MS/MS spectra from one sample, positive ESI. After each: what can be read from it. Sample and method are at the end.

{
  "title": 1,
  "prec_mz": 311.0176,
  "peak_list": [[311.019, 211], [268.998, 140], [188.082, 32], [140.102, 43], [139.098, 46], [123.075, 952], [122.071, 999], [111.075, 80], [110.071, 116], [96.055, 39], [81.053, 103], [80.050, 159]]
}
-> By mass alone: 110.071 C5H8N3+, 80.050 C5H6N+. Formula: undetermined. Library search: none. Retention time: 134 s.

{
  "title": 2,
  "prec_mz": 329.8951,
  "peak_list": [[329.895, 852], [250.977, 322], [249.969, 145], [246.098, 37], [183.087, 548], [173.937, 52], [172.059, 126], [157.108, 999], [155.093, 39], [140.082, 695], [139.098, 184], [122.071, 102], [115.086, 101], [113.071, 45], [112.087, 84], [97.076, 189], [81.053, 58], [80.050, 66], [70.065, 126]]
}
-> By mass alone: 122.071 C6H8N3+, 115.086 C5H11N2O+, 112.087 C5H10N3+, 97.076 C5H9N2+, 70.065 C4H8N+. Formula: undetermined. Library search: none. Retention time: 134 s.

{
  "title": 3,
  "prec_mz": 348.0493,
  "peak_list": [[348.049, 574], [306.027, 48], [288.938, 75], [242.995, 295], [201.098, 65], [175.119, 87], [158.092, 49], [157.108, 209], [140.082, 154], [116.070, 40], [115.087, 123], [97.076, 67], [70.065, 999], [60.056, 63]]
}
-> Ranked ion formulas (unconfirmed): C11H14N3O8S+, score 0.68. Top candidate: [M+H]+ of C11H13N3O8S. Assuming C11H14N3O8S+: fragment formulas: 306.027 C10H12NO8S+, 242.995 C9H7O6S+, 140.082 C6H10N3O+, 115.087 C5H11N2O+, 97.076 C5H9N2+, 70.065 C4H8N+. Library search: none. Retention time: 135 s.

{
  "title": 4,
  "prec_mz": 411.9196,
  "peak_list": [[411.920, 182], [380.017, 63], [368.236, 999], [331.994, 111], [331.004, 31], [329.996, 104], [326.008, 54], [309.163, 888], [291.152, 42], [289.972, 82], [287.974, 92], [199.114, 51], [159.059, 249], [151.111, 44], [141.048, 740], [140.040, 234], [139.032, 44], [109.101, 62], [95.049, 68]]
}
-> By mass alone: 109.101 C8H13+, 95.049 C6H7O+. Formula: undetermined. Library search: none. Retention time: 136 s.

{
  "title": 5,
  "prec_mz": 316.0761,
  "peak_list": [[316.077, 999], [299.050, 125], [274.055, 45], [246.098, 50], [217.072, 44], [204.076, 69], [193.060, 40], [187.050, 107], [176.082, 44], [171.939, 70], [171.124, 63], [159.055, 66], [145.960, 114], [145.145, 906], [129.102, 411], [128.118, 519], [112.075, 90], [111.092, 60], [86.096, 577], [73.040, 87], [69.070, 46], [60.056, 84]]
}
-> Neutral losses: NH3 to 299.050. By mass alone: 112.075 C6H10NO+, 111.092 C6H11N2+, 86.096 C5H12N+, 73.040 C2H5N2O+, 69.070 C5H9+. Often a marker: 86.096 (leucine or isoleucine immonium); isomers are possible. Formula: undetermined. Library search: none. Retention time: 147 s.

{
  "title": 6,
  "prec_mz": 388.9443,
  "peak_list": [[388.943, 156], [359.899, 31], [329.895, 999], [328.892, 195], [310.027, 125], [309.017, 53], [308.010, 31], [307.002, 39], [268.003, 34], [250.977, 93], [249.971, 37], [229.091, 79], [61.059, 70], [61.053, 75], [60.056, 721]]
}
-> Best ion formula, uncertain: C11H12Br2N5O+. The selected precursor is its M+1 isotope peak. Retention time: 153 s.

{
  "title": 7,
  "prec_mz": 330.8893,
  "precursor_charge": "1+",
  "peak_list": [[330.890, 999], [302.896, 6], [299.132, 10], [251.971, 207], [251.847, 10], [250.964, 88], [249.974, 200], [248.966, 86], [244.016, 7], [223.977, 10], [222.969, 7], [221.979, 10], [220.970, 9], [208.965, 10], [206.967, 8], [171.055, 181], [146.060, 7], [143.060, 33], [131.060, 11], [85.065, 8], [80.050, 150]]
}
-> Reads as inorganic or metal-containing ion. Retention time: 153 s.

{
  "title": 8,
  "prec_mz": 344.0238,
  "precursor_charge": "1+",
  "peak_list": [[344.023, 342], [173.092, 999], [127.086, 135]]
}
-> Assigned ions: 173.092 C7H13N2O3+, 127.086 C6H11N2O+. [M+H]+ of C12H14BrN3O4; best candidate, uncertain: manzacidin A, CC1(COC(=O)c2cc(Br)c[nH]2)CC(C(=O)O)N=CN1. Retention time: 155 s.
Possible structures for C12H14BrN3O4 [M+H]+ (probability): manzacidin A, CC1(COC(=O)c2cc(Br)c[nH]2)CC(C(=O)O)N=CN1 0.66; CC1(COC(=O)c2ccc(Br)[nH]2)CC(C(=O)O)N=CN1 0.04; none of these 0.30

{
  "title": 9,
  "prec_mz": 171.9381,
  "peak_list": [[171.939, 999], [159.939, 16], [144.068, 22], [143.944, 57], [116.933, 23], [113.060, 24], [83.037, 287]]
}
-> Neutral losses: CO to 143.944. Formula: undetermined. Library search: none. Retention time: 160 s.

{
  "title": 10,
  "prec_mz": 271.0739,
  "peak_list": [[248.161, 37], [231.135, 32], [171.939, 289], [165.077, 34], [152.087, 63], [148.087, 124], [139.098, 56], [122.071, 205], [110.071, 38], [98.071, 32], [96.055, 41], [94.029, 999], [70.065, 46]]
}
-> By mass alone: 94.029 C5H4NO+. Ranked ion formulas (unconfirmed): C14H12ClN4+, score 0.50. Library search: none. Retention time: 160 s.

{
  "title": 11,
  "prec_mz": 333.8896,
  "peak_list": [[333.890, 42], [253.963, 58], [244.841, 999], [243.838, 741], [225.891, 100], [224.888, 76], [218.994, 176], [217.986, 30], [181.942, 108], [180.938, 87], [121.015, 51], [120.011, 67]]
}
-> Reads as inorganic or metal-containing ion. Retention time: 162 s.

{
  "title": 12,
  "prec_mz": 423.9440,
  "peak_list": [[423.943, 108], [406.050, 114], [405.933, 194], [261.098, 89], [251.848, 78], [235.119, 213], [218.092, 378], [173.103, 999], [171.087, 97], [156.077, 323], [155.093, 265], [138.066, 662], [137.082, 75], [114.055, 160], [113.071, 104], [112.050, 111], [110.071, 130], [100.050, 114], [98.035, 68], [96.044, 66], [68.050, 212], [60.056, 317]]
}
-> Neutral losses: H2O to 405.933. By mass alone: 173.103 C6H13N4O2+, 156.077 C6H10N3O2+, 155.093 C6H11N4O+, 138.066 C6H8N3O+, 68.050 C4H6N+. Formula: undetermined. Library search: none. Retention time: 163 s.

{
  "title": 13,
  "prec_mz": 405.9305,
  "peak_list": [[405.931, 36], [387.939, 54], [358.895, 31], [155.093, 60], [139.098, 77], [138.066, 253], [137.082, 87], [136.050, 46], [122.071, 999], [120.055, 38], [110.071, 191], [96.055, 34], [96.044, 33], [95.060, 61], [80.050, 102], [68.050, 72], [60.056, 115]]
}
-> By mass alone: 138.066 C6H8N3O+, 137.082 C6H9N4+, 122.071 C6H8N3+, 110.071 C5H8N3+, 80.050 C5H6N+. Often a marker: 110.071 (histidine immonium); isomers are possible. Formula: undetermined. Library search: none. Retention time: 168 s.

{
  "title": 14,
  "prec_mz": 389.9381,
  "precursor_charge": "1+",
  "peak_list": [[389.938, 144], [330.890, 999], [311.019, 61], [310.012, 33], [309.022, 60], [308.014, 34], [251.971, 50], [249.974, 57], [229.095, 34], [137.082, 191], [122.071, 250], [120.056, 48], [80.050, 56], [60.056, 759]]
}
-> By mass alone: 137.082 C6H9N4+, 122.071 C6H8N3+, 80.050 C5H6N+. Formula: undetermined. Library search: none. Retention time: 170 s.

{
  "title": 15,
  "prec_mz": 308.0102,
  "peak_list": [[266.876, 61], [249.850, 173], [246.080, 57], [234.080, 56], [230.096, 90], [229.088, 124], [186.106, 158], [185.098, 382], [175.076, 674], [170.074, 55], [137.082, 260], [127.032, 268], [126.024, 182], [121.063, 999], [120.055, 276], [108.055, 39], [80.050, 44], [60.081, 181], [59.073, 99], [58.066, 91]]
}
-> By mass alone: 60.081 C3H10N+, 58.066 C3H8N+. Formula: undetermined. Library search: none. Retention time: 171 s.

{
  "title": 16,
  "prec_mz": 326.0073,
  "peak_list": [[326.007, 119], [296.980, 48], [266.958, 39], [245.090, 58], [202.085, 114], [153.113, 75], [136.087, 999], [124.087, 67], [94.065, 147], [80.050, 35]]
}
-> By mass alone: 124.087 C6H10N3+, 94.065 C6H8N+. Formula: undetermined. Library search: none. Retention time: 174 s.

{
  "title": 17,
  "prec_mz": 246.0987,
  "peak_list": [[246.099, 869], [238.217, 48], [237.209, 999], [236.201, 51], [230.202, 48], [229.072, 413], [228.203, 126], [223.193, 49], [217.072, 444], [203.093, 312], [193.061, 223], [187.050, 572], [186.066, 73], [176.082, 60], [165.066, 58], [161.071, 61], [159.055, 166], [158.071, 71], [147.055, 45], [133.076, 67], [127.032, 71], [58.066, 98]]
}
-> Neutral losses: NH3 to 229.072, HNCO to 203.093. Assigned ions: 229.072 C11H9N4O2+, 217.072 C10H9N4O2+, 187.050 C10H7N2O2+. Ion C11H12N5O2+, likely [M+H]+ of C11H11N5O2; structure open. Retention time: 175 s.
Possible structures for C11H11N5O2 [M+H]+ (probability): N=C1NC(=O)C(=C2CCNC(=O)c3[nH]ccc32)N1 0.24; NC1=NC(=C2CNC(=O)c3[nH]ccc3C2)C(=O)N1 0.05; none of these 0.71

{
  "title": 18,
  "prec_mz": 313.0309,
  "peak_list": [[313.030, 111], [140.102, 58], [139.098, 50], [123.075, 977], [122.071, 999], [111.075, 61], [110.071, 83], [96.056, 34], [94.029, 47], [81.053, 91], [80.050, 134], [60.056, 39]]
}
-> By mass alone: 110.071 C5H8N3+, 80.050 C5H6N+. Formula: undetermined. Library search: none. Retention time: 176 s.

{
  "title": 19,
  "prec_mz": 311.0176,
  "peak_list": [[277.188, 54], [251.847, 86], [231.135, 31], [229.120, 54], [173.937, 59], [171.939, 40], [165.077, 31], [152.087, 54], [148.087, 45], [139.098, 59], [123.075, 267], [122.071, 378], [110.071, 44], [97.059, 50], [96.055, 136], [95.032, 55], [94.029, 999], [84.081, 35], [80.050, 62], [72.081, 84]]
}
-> By mass alone: 96.055 C4H6N3+, 94.029 C5H4NO+, 80.050 C5H6N+, 72.081 C4H10N+. Formula: undetermined. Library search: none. Retention time: 177 s.

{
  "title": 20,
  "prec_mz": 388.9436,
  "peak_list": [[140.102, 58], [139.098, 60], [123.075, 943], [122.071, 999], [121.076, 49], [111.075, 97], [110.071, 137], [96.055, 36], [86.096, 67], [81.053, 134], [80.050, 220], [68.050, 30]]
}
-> By mass alone: 139.098 C6H11N4+, 122.071 C6H8N3+, 110.071 C5H8N3+, 86.096 C5H12N+, 80.050 C5H6N+. Formula: undetermined. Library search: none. Retention time: 179 s.

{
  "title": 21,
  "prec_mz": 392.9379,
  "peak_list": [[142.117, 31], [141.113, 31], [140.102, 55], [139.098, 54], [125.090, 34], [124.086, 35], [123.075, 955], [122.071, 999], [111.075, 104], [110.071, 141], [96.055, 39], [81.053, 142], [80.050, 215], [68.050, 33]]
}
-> By mass alone: 139.098 C6H11N4+, 122.071 C6H8N3+, 110.071 C5H8N3+, 80.050 C5H6N+. Formula: undetermined. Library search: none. Retention time: 179 s.

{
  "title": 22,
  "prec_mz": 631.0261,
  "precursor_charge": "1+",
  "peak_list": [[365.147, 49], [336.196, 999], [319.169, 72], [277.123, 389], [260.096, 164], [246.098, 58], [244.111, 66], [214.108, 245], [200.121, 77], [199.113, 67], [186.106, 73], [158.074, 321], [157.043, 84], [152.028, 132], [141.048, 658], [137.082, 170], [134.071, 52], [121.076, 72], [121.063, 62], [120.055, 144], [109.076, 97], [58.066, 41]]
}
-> By mass alone: 137.082 C6H9N4+, 134.071 C7H8N3+, 121.076 C7H9N2+, 120.055 C6H6N3+, 109.076 C6H9N2+. Formula: undetermined. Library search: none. Retention time: 184 s.

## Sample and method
Source given for the study: environmental samples
Acquired on: Q Exactive
Sample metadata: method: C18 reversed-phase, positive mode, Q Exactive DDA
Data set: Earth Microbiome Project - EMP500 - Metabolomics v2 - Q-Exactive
